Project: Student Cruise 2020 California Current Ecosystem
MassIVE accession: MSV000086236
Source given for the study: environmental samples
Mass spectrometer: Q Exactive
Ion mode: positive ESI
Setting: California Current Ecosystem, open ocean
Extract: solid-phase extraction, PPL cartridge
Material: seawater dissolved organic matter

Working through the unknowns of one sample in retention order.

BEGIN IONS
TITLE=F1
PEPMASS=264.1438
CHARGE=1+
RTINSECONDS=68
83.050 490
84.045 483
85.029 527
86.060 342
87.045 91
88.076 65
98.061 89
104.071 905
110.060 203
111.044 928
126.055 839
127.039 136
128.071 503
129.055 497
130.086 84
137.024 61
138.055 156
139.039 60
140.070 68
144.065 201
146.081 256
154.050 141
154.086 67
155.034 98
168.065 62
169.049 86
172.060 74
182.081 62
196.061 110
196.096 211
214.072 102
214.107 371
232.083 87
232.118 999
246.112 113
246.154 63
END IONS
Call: Likely formula C11H21NO6 ([M+H]+, ion C11H22NO6+). Likely class: Organooxygen compounds. Confidence 0.98.
Assigned peaks: 83.050 C5H7O+ (loss of C6H15NO5); 84.045 C4H6NO+ (loss of C7H16O5); 85.029 C4H5O2+ (loss of C7H17NO4); 86.060 C4H8NO+ (loss of C7H14O5); 87.045 C4H7O2+ (loss of C7H15NO4); 88.076 C4H10NO+ (loss of C7H12O5); 98.061 C5H8NO+ (loss of C6H14O5); 104.071 C4H10NO2+ (loss of C7H12O4); 110.060 C6H8NO+ (loss of C5H14O5); 111.044 C6H7O2+ (loss of C5H15NO4); 126.055 C6H8NO2+ (loss of C5H14O4); 127.039 C6H7O3+ (loss of C5H15NO3); 128.071 C6H10NO2+ (loss of C5H12O4); 129.055 C6H9O3+ (loss of C5H13NO3); 130.086 C6H12NO2+ (loss of C5H10O4); 137.024 C7H5O3+ (loss of C4H17NO3); 138.055 C7H8NO2+ (loss of C4H14O4); 139.039 C7H7O3+ (loss of C4H15NO3); 140.070 C7H10NO2+ (loss of C4H12O4); 144.065 C6H10NO3+ (loss of C5H12O3); 146.081 C6H12NO3+ (loss of C5H10O3); 154.086 C8H12NO2+ (loss of C3H10O4); 168.065 C8H10NO3+ (loss of C3H12O3); 169.049 C8H9O4+ (loss of C3H13NO2); 182.081 C9H12NO3+ (loss of C2H10O3); 214.107 C10H16NO4+ (loss of CH6O2)

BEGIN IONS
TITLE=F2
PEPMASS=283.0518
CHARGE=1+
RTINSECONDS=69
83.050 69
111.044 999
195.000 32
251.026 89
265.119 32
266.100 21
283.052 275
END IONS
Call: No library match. Tentative formulas, best first: C17H12ClO2+ (score 0.86, explains 76%). Under C17H12ClO2+: main product ions: 251.026 C16H8ClO+, 111.044 C6H7O2+, 83.050 C5H7O+.

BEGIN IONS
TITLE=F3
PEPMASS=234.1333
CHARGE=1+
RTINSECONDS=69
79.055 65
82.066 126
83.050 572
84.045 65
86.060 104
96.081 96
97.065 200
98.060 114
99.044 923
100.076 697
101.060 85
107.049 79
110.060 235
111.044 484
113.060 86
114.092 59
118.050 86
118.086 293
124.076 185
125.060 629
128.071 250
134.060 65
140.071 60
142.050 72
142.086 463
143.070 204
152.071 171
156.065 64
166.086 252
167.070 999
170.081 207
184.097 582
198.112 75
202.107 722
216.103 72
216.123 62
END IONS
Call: [M+H]+ of C10H19NO5; a weak lead is N-(4-hydroxy-2,5-dimethoxy-6-methyloxan-3-yl)acetamide, COC1OC(C)C(OC)C(O)C1NC(C)=O or something close to it. Likely class: Organooxygen compounds. Confidence 0.50.
Assigned peaks: 79.055 C6H7+ (loss of C4H13NO5); 82.066 C5H8N+ (loss of C5H12O5); 83.050 C5H7O+ (loss of C5H13NO4); 84.045 C4H6NO+ (loss of C6H14O4); 86.060 C4H8NO+ (loss of C6H12O4); 96.081 C6H10N+ (loss of C4H10O5); 97.065 C6H9O+ (loss of C4H11NO4); 98.060 C5H8NO+ (loss of C5H12O4); 99.044 C5H7O2+ (loss of C5H13NO3); 100.076 C5H10NO+ (loss of C5H10O4); 101.060 C5H9O2+ (loss of C5H11NO3); 107.049 C7H7O+ (loss of C3H13NO4); 110.060 C6H8NO+ (loss of C4H12O4); 111.044 C6H7O2+ (loss of C4H13NO3); 113.060 C6H9O2+ (loss of C4H11NO3); 114.092 C6H12NO+ (loss of C4H8O4); 118.050 C4H8NO3+ (loss of C6H12O2); 118.086 C5H12NO2+ (loss of C5H8O3); 124.076 C7H10NO+ (loss of C3H10O4); 125.060 C7H9O2+ (loss of C3H11NO3); 128.071 C6H10NO2+ (loss of C4H10O3); 134.060 C8H8NO+ (loss of C2H12O4); 140.071 C7H10NO2+ (loss of C3H10O3); 142.086 C7H12NO2+ (loss of C3H8O3); 143.070 C7H11O3+ (loss of C3H9NO2); 152.071 C8H10NO2+ (loss of C2H10O3); 156.065 C7H10NO3+ (loss of C3H10O2); 166.086 C9H12NO2+ (loss of CH8O3); 167.070 C9H11O3+ (loss of CH9NO2); 170.081 C8H12NO3+ (loss of C2H8O2); 184.097 C9H14NO3+ (loss of CH6O2); 198.112 C10H16NO3+ (loss of 2 H2O); 202.107 C9H16NO4+ (loss of CH4O); 216.123 C10H18NO4+ (loss of H2O)

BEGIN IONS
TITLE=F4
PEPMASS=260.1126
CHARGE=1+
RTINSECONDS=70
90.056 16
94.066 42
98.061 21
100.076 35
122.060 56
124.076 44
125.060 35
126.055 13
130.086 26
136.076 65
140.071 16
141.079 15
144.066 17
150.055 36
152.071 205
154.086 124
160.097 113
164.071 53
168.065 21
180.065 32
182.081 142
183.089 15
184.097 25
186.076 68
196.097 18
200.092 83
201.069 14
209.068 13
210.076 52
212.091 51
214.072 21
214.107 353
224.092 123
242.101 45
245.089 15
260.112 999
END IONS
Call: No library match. Formula: undetermined. Mass differences fit 2 H2O to 224.092, CH2O2 to 214.107, C2H4O2 to 200.092. By mass alone: 160.097 C7H14NO3+, 152.071 C8H10NO2+, 136.076 C8H10NO+, 130.086 C6H12NO2+, 125.060 C7H9O2+, 124.076 C7H10NO+, 122.060 C7H8NO+, 100.076 C5H10NO+, 98.061 C5H8NO+, 94.066 C6H8N+. Possible markers: 136.076 (tyrosine immonium).

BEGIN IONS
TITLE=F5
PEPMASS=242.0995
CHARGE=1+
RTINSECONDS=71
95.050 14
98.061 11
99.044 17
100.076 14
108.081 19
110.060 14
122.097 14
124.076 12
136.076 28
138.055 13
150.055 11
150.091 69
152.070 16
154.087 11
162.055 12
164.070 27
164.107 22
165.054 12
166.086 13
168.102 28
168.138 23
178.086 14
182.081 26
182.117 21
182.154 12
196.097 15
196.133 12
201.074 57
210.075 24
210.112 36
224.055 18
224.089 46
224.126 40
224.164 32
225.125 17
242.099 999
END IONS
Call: Best ion formula, uncertain: C9H17NNaO5+. A better scan would help confirm this. Confidence 0.79.
Assigned peaks: 95.050 C6H7O+ (loss of C3H10NNaO4); 98.061 C5H8NO+ (loss of C4H9NaO4); 99.044 C5H7O2+ (loss of C4H10NNaO3); 100.076 C5H10NO+ (loss of C4H7NaO4); 108.081 C7H10N+ (loss of C2H7NaO5); 110.060 C6H8NO+ (loss of C3H9NaO4); 122.097 C8H12N+ (loss of CH5NaO5); 124.076 C7H10NO+ (loss of C2H7NaO4); 136.076 C8H10NO+ (loss of CH7NaO4); 138.055 C7H8NO2+ (loss of C2H9NaO3); 150.055 C8H8NO2+ (loss of CH9NaO3); 150.091 C9H12NO+ (loss of H5NaO4); 152.070 C8H10NO2+ (loss of CH7NaO3); 154.087 C8H12NO2+ (loss of CH5NaO3); 165.054 C9H9O3+ (loss of H8NNaO2); 166.086 C9H12NO2+ (loss of H5NaO3); 168.102 C9H14NO2+ (loss of H3NaO3); 182.081 C9H12NO3+ (loss of H5NaO2); 201.074 C7H14NaO5+ (loss of C2H3N); 210.075 C8H13NNaO4+ (loss of CH4O); 224.089 C9H15NNaO4+ (loss of H2O); 242.099 precursor

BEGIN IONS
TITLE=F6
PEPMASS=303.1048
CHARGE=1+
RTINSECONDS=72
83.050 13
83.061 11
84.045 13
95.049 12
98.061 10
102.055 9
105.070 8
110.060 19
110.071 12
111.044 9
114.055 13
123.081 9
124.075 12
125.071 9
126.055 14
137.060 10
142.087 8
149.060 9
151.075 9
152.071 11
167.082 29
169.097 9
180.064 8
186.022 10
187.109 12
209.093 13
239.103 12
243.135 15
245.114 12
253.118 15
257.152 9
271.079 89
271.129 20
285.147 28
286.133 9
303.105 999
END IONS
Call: Best ion formula, uncertain: C11H20NaO8+. Another ion of the same compound would help confirm this.

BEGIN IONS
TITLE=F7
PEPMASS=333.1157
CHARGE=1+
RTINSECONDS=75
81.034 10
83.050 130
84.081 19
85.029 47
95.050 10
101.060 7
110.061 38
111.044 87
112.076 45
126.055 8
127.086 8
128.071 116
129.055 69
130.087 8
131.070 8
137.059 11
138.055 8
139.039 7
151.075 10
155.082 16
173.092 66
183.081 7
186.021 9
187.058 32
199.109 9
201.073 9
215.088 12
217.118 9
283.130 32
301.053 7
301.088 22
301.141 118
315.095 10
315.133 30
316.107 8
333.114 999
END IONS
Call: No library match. Formula: undetermined. Mass differences fit C6H10O4 to 187.058. By mass alone: 173.092 C7H13N2O3+, 155.082 C7H11N2O2+, 139.039 C7H7O3+, 130.087 C6H12NO2+, 129.055 C6H9O3+, 128.071 C6H10NO2+, 126.055 C6H8NO2+, 112.076 C6H10NO+, 111.044 C6H7O2+, 110.061 C6H8NO+, 101.060 C5H9O2+, 95.050 C6H7O+, 85.029 C4H5O2+, 84.081 C5H10N+, 83.050 C5H7O+, 81.034 C5H5O+.

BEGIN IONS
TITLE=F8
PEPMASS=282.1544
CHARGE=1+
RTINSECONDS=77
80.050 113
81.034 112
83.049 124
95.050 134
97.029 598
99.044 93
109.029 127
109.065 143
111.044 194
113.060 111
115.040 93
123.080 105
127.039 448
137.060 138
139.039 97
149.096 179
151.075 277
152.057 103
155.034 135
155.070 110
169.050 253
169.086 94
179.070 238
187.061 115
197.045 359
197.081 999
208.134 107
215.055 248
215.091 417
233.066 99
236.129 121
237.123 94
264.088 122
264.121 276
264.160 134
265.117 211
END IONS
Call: Best ion formula, uncertain: C11H24NO7+. Confidence 0.76.
Assigned peaks: 81.034 C5H5O+; 83.049 C5H7O+ (loss of C6H17NO6); 95.050 C6H7O+ (loss of C5H17NO6); 97.029 C5H5O2+ (loss of C6H19NO5); 99.044 C5H7O2+ (loss of C6H17NO5); 109.029 C6H5O2+ (loss of C5H19NO5); 109.065 C7H9O+ (loss of C4H15NO6); 111.044 C6H7O2+ (loss of C5H17NO5); 113.060 C6H9O2+ (loss of C5H15NO5); 115.040 C5H7O3+ (loss of C6H17NO4); 123.080 C8H11O+ (loss of C3H13NO6); 127.039 C6H7O3+ (loss of C5H17NO4); 137.060 C8H9O2+ (loss of C3H15NO5); 139.039 C7H7O3+ (loss of C4H17NO4); 149.096 C10H13O+ (loss of CH11NO6); 151.075 C9H11O2+ (loss of C2H13NO5); 155.034 C7H7O4+ (loss of C4H17NO3); 155.070 C8H11O3+ (loss of C3H13NO4); 169.050 C8H9O4+ (loss of C3H15NO3); 169.086 C9H13O3+ (loss of C2H11NO4); 187.061 C8H11O5+ (loss of C3H13NO2); 197.081 C10H13O4+ (loss of CH11NO3)

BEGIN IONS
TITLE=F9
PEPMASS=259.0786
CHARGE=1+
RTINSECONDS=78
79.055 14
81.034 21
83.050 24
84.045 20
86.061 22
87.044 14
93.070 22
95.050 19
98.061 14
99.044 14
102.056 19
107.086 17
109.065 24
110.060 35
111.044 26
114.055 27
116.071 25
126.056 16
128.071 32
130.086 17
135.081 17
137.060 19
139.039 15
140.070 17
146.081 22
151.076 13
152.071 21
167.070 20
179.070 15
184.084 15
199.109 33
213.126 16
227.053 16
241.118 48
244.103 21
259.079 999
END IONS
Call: Composition C9H16NaO7+; not identified further. Another ion of the same compound would help confirm this.

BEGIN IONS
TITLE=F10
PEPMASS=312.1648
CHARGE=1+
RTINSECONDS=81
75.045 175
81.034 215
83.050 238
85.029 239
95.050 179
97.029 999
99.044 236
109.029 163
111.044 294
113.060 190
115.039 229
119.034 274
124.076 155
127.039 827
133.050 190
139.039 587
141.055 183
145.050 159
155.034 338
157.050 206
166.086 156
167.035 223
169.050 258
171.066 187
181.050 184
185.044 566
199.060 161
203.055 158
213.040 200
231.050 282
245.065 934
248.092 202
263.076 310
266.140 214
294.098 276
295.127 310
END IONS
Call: Best ion formula, uncertain: C12H26NO8+. Another ion of the same compound would help confirm this. Confidence 0.77.
Assigned peaks: 75.045 C3H7O2+; 81.034 C5H5O+; 83.050 C5H7O+; 85.029 C4H5O2+; 95.050 C6H7O+; 97.029 C5H5O2+; 99.044 C5H7O2+; 109.029 C6H5O2+; 111.044 C6H7O2+; 113.060 C6H9O2+ (loss of C6H17NO6); 115.039 C5H7O3+ (loss of C7H19NO5); 119.034 C4H7O4+ (loss of C8H19NO4); 124.076 C7H10NO+ (loss of C5H16O7); 127.039 C6H7O3+ (loss of C6H19NO5); 133.050 C5H9O4+ (loss of C7H17NO4); 139.039 C7H7O3+ (loss of C5H19NO5); 141.055 C7H9O3+ (loss of C5H17NO5); 145.050 C6H9O4+ (loss of C6H17NO4); 155.034 C7H7O4+ (loss of C5H19NO4); 157.050 C7H9O4+ (loss of C5H17NO4); 166.086 C9H12NO2+ (loss of C3H14O6); 167.035 C8H7O4+ (loss of C4H19NO4); 169.050 C8H9O4+ (loss of C4H17NO4); 171.066 C8H11O4+ (loss of C4H15NO4); 181.050 C9H9O4+ (loss of C3H17NO4); 199.060 C9H11O5+ (loss of C3H15NO3)

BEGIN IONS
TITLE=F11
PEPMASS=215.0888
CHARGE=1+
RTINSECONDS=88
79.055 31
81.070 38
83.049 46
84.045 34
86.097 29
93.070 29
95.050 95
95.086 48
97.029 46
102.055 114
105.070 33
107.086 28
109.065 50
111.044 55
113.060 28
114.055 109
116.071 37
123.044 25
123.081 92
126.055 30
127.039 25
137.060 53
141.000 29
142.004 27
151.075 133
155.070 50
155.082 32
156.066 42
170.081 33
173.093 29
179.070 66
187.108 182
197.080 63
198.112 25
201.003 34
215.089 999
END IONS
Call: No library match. Formula: undetermined. Mass differences fit H2O to 197.080. By mass alone: 173.093 C7H13N2O3+, 156.066 C7H10NO3+, 155.082 C7H11N2O2+, 105.070 C8H9+, 79.055 C6H7+.

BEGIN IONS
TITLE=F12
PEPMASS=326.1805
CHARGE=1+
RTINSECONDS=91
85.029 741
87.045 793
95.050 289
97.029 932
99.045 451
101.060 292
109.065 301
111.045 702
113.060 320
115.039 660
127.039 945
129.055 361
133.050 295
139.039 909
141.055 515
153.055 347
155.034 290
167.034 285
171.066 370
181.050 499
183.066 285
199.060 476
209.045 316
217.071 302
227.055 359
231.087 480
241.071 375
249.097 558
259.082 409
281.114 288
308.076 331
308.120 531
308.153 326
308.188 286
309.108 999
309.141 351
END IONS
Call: Best ion formula, uncertain: C13H28NO8+. Another ion of the same compound would help confirm this. Confidence 0.77.
Assigned peaks: 85.029 C4H5O2+; 87.045 C4H7O2+; 95.050 C6H7O+; 97.029 C5H5O2+; 99.045 C5H7O2+; 101.060 C5H9O2+; 109.065 C7H9O+; 111.045 C6H7O2+; 113.060 C6H9O2+; 115.039 C5H7O3+; 127.039 C6H7O3+ (loss of C7H21NO5); 129.055 C6H9O3+ (loss of C7H19NO5); 133.050 C5H9O4+ (loss of C8H19NO4); 139.039 C7H7O3+ (loss of C6H21NO5); 141.055 C7H9O3+ (loss of C6H19NO5); 153.055 C8H9O3+ (loss of C5H19NO5); 155.034 C7H7O4+ (loss of C6H21NO4); 167.034 C8H7O4+ (loss of C5H21NO4); 171.066 C8H11O4+ (loss of C5H17NO4); 231.087 C10H15O6+ (loss of C3H13NO2); 249.097 C10H17O7+ (loss of C3H11NO)

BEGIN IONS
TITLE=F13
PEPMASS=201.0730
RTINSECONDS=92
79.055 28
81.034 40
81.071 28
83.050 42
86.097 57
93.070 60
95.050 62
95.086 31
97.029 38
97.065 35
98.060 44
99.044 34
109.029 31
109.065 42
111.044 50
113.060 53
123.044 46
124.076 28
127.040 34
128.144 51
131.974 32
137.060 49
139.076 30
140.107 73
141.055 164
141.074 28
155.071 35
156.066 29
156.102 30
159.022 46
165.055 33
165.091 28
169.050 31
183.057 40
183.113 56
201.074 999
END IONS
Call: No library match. Formula: undetermined. By mass alone: 156.066 C7H10NO3+, 127.040 C6H7O3+, 124.076 C7H10NO+.

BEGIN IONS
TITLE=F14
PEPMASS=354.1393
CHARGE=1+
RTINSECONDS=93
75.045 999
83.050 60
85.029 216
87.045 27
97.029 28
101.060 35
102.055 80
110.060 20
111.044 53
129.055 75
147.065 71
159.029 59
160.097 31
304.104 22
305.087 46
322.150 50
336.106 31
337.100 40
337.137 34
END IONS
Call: [M+NH4]+ of C13H20O10; a weak lead is COC1OC(C)C(O)C(O)C1OC1OC(C(=O)O)=CC(O)C1O or something close to it. Confidence 0.50.
Assigned peaks: 75.045 C3H7O2+; 83.050 C5H7O+; 85.029 C4H5O2+; 111.044 C6H7O2+; 129.055 C6H9O3+; 147.065 C6H11O4+; 159.029 C6H7O5+ (loss of C7H17NO5); 305.087 C12H17O9+ (loss of CH7NO)

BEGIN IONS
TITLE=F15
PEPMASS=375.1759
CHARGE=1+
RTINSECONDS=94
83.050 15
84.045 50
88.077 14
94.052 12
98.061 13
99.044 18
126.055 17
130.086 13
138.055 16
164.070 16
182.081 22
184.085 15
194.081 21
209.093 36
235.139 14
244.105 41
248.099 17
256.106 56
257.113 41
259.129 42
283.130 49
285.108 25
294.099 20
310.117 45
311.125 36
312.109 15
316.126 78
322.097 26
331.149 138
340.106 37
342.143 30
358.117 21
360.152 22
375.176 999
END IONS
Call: Likely formula C16H26N2O8 ([M+H]+, ion C16H27N2O8+). A better scan would help confirm this. Confidence 0.84.
Assigned peaks: 83.050 C5H7O+; 84.045 C4H6NO+; 88.077 C4H10NO+; 98.061 C5H8NO+; 99.044 C5H7O2+; 126.055 C6H8NO2+; 130.086 C6H12NO2+; 138.055 C7H8NO2+; 182.081 C9H12NO3+ (loss of C7H15NO5); 184.085 C8H12N2O3+•; 194.081 C10H12NO3+ (loss of C6H15NO5); 209.093 C10H13N2O3+ (loss of C6H14O5); 244.105 C10H16N2O5+•; 256.106 C11H16N2O5+•; 257.113 C11H17N2O5+ (loss of C5H10O3); 259.129 C11H19N2O5+ (loss of C5H8O3); 283.130 C13H19N2O5+ (loss of C3H8O3); 310.117 C14H18N2O6+•; 311.125 C14H19N2O6+ (loss of C2H8O2); 312.109 C14H18NO7+ (loss of C2H9NO); 342.143 C15H22N2O7+•; 375.176 precursor

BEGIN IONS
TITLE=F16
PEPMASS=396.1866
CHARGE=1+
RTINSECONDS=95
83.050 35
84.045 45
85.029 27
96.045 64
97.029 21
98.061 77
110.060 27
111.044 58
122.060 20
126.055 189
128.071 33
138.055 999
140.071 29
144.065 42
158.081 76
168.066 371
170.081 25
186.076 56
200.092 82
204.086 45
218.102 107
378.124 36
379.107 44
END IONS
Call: [M+H]+ of C16H29NO10; a weak lead is COC1OC(C)C(OC2OC(CO)C(O)C(OC)C2NC(C)=O)C(O)C1O or something close to it. Likely class: Organooxygen compounds. Confidence 0.51.
Assigned peaks: 84.045 C4H6NO+; 96.045 C5H6NO+; 98.061 C5H8NO+; 111.044 C6H7O2+; 126.055 C6H8NO2+; 138.055 C7H8NO2+; 144.065 C6H10NO3+; 158.081 C7H12NO3+; 168.066 C8H10NO3+; 186.076 C8H12NO4+; 200.092 C9H14NO4+ (loss of C7H16O6); 218.102 C9H16NO5+ (loss of C7H14O5)
